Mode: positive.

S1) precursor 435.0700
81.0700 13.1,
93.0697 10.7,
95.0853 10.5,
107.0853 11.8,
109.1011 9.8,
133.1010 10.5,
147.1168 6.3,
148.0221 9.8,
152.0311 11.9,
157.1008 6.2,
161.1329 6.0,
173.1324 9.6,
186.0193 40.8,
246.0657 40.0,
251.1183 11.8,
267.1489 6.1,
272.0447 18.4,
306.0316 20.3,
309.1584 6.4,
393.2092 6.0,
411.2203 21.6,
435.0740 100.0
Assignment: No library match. No confident formula. Fragments with one fitting formula: 173.1324 C13H17+, 161.1329 C12H17+, 157.1008 C12H13+, 147.1168 C11H15+, 133.1010 C10H13+, 109.1011 C8H13+, 107.0853 C8H11+, 95.0853 C7H11+, 93.0697 C7H9+, 81.0700 C6H9+. Eluted at 4.3 min.

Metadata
Species: Mus musculus
Mass spectrometer: Q Exactive
Latitude and longitude as deposited: 42.06 N, 87.67 W
Sleep: ad libitum
Treatment: MV
Material: stool
Method: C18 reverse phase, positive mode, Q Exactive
Extract: methanol-water (1:1)
Strain: C57BL/6N
Time: surgery
Study: ONR Primary - Stool
Tags: sleep, GNPS, ONR, Stool, Metabolomics
Accession: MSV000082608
